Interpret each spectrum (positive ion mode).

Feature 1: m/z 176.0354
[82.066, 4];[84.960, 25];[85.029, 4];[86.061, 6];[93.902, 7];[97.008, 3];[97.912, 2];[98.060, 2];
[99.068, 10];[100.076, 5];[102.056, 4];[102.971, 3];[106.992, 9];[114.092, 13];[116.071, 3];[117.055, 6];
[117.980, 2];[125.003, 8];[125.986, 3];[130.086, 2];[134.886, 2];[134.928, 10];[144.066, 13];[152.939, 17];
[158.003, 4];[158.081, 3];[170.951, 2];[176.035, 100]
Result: Best ion formula, uncertain: C9H6NO3+. Possibly formed in the source. Retention 0.7 min.

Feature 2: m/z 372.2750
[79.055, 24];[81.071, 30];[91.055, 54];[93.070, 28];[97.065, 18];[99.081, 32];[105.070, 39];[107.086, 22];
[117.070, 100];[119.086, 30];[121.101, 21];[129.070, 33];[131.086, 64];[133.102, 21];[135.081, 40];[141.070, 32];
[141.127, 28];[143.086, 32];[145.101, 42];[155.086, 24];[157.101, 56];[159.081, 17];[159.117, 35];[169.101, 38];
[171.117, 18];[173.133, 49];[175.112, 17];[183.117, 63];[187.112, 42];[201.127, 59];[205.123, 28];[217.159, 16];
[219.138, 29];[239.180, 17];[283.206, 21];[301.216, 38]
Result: Main product ions: 201.127 C14H17O+, 183.117 C14H15+, 157.101 C12H13+, 131.086 C10H11+, 117.070 C9H9+, 91.055 C7H7+. C20H38NO5+; most likely C20H34O5 as [M+NH4]+. No structure assigned. Retention 4.6 min.
Ranked candidates for C20H34O5 [M+NH4]+: 13,14-dihydro-15-keto-PGF2alpha (LMFA03010027), CCCCCC(=O)CCC1C(O)CC(O)C1CC=CCCCC(=O)O 27%; not listed 73%

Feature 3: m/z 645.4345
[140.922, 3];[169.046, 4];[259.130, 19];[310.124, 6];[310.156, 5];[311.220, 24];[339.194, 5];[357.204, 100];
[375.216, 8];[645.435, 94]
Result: Fragments: 357.204 C20H30NaO4+, 339.194 C20H28NaO3+, 311.220 C16H32NaO4+, 259.130 C14H20NaO3+. [M+Na]+ of C36H62O8; a weak lead is CCCCCCCCCCCCC(=O)OC(CO)COC(=O)CCCC=CCC1C(=O)CC(O)C1C=CC(O)CCCCC or something close to it. Class: Fatty Acyls. Retention 7.7 min.

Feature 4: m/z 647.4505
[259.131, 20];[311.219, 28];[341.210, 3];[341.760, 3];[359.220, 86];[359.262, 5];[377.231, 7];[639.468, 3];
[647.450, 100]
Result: Peaks explained: 359.220 C20H32NaO4+, 259.131 C14H20NaO3+. C36H64NaO8+; most likely C36H64O8 as [M+Na]+. No structure assigned. Class: Fatty Acyls. Retention 8.0 min.
Ranked candidates for C36H64O8 [M+Na]+: CCCCCCCCCCCCC(=O)OCC(CO)OC(=O)CCCCCCC1C(O)CC(=O)C1C=CC(O)CCCCC 7%; CCCCCC(O)C=CC1C(=O)CC(O)C1CCCCCCC(=O)OC(CO)COC(=O)CCCCCCCCCC(C)C 4%; not listed 89%

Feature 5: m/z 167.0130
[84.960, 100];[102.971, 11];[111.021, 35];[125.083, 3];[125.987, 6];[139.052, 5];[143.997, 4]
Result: Reads as calcium adduct ion (CaC5H7N2O2+). Retention 8.1 min.

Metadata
Sample origin: Stachytarpheta cayennensis
Instrument: Q Exactive
This injection: material: plant; latitude and longitude as deposited: 21.64 N, 158.07 W; extract: methanol-water (4:1); method: C18 reverse phase, positive mode, Q Exactive
Study: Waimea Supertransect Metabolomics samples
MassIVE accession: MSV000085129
